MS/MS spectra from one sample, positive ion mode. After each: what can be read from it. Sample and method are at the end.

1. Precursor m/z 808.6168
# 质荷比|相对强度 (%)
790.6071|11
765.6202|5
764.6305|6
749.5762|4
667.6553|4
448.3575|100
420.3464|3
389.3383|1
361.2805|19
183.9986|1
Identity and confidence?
The ion is C47H87NO7P+. This scan alone may not settle the call. It comes off at 63.6 min.

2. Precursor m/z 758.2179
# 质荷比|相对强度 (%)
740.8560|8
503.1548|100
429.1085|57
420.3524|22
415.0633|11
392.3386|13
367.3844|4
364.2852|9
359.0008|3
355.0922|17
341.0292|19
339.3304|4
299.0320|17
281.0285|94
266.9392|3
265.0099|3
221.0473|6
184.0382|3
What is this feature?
Reads as siloxane background ion. This scan alone may not settle the call. Estimated probability 0.93. It comes off at 63.8 min.

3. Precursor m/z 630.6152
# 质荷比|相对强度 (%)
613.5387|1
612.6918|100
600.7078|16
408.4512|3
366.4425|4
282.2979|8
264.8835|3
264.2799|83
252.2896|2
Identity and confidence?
The ion is C42H80NO2+. This scan alone may not settle the call. Much of the strong signal is not assigned to this ion. It comes off at 63.8 min.

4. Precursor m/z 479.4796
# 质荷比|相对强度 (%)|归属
479.4824|100|C32H63O2+ (precursor)
426.4387|13|
425.4350|54|C28H57O2+ (C4H6 lost)
405.4089|3|C28H53O+ (C4H10O lost)
167.1429|3|C11H19O+
163.1481|3|C12H19+
153.1274|4|C10H17O+
149.1325|4|C11H17+
139.1118|4|C9H15O+
137.1325|4|C10H17+
135.1167|4|C10H15+
125.1324|3|C9H17+
125.0960|3|C8H13O+
123.1167|7|C9H15+
111.1166|7|C8H15+
109.1010|11|C8H13+
97.1009|10|C7H13+
95.0852|13|C7H11+
What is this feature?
Ion formula probably C32H63O2+. Estimated probability 0.58. It comes off at 63.8 min.

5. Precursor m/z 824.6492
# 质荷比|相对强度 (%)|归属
766.5784|5|
765.5761|14|C43H83NaO7P+ (C3H9N lost)
683.5942|9|
662.6152|8|
661.6122|20|
641.5846|8|
619.6020|13|
292.2994|6|C20H38N+
278.2839|12|C19H36N+
265.2706|9|
264.2685|61|C18H34N+
252.2683|12|C17H34N+
184.0732|80|
164.0083|34|C2H8NNaO4P+
146.9817|100|C2H5NaO4P+
120.9660|37|
97.1009|10|C7H13+
95.0852|8|C7H11+
Annotation?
A weak lead: PC O-38:1, C46H92NO7P, [M+Na]+. This scan alone may not settle the call. Estimated probability 0.52. It comes off at 63.9 min.

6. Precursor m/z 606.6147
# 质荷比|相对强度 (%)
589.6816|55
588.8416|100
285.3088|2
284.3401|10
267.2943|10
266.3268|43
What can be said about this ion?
The ion is C40H80NO2+. This scan alone may not settle the call. Much of the strong signal is not assigned to this ion. It comes off at 64.2 min.

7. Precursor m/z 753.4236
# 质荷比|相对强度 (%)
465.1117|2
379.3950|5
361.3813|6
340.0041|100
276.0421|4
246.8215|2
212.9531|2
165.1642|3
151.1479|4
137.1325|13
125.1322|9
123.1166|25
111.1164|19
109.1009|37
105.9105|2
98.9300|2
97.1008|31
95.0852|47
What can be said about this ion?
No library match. Formula: undetermined. Small ions: 137.1325 C10H17+, 125.1322 C9H17+, 123.1166 C9H15+, 111.1164 C8H15+, 109.1009 C8H13+, 97.1008 C7H13+, 95.0852 C7H11+. It comes off at 64.2 min.

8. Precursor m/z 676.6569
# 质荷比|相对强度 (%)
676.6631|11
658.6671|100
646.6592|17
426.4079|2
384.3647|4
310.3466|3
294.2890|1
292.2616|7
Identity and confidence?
The ion is C44H86NO3+. This scan alone may not settle the call. Much of the strong signal is not assigned to this ion. It comes off at 64.7 min.

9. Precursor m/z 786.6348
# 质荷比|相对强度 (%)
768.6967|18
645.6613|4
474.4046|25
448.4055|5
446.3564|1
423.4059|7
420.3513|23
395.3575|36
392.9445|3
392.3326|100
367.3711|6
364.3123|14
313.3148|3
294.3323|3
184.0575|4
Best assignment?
The ion is C45H89NO7P+. This scan alone may not settle the call. It comes off at 64.9 min.

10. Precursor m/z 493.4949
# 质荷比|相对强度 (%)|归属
493.4983|100|C33H65O2+ (precursor)
440.4550|3|
439.4507|49|C29H59O2+ (C4H6 lost)
419.4244|3|C29H55O+ (C4H10O lost)
167.1427|3|C11H19O+
163.1481|3|C12H19+
153.1273|3|C10H17O+
149.1324|3|C11H17+
139.1117|3|C9H15O+
137.1323|3|C10H17+
135.1166|3|C10H15+
125.1323|2|C9H17+
125.0960|2|C8H13O+
123.1167|6|C9H15+
111.1165|6|C8H15+
109.1009|8|C8H13+
97.1008|9|C7H13+
95.0852|10|C7H11+
Which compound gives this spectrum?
Ion formula probably C33H65O2+. This scan alone may not settle the call. Estimated probability 0.64. It comes off at 65.0 min.

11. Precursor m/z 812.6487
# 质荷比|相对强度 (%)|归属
794.6844|13|
753.6353|2|
752.5961|2|
671.6779|4|
627.5891|4|
605.6517|1|
475.0439|3|
474.3940|100|C30H52NO3+
449.4362|1|
446.3641|8|C28H48NO3+
423.4284|4|
421.4076|3|
418.3397|4|
392.3063|7|
390.3146|9|C28H40N+
367.3101|1|
364.2741|2|
339.3119|14|
Annotation?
A weak lead: PE 42:1, C47H92NO8P, [M+H-H2O]+. Estimated probability 0.50. It comes off at 65.0 min.

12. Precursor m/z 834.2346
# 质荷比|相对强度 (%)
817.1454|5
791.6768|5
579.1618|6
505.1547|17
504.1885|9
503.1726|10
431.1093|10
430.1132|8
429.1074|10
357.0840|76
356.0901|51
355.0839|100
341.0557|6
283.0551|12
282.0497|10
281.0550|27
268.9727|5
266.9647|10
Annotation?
Reads as siloxane background ion. This scan alone may not settle the call. Estimated probability 0.93. It comes off at 65.2 min.

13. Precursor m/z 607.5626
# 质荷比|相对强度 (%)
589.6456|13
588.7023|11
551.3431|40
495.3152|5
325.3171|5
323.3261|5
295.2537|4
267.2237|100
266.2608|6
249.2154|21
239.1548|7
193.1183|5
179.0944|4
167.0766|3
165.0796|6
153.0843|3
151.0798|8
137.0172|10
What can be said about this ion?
The ion is C39H75O4+. This scan alone may not settle the call. It comes off at 65.2 min.

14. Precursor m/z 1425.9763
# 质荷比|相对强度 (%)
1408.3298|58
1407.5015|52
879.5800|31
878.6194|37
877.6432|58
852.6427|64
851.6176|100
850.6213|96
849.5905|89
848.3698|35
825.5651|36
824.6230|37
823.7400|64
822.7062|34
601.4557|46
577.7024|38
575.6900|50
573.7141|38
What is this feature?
Ion formula probably C79H143O17P2+. This ion alone may not settle the call. Much of the strong signal is not assigned to this ion. It comes off at 65.3 min.

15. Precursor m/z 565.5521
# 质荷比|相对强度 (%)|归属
565.5549|100|C37H73O3+ (precursor)
310.3102|5|
297.2780|25|C19H37O2+
282.2789|6|
257.2470|12|C16H33O2+
239.2366|36|C16H31O+
221.2256|5|C16H29+
141.1634|5|C10H21+
137.1324|8|C10H17+
127.1481|6|C9H19+
125.1325|4|C9H17+
123.1166|16|C9H15+
113.1324|9|C8H17+
111.1165|9|C8H15+
109.1009|25|C8H13+
99.1164|12|C7H15+
97.1008|20|C7H13+
95.0851|32|C7H11+
What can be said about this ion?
Ion formula probably C37H73O3+. This ion alone may not settle the call. Estimated probability 0.51. It comes off at 65.3 min.

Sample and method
Organism: Homo sapiens
Instrument: LTQ Orbitrap Velos
Study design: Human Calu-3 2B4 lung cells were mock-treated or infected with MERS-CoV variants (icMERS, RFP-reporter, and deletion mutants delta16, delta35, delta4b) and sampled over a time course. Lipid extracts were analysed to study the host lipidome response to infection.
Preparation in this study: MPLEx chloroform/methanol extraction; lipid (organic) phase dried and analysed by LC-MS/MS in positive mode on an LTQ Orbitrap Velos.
Run details: time: 18 hours; treatment: mock infection; method: lipidomics, positive mode; material: Calu-3 2B4 cells
Study: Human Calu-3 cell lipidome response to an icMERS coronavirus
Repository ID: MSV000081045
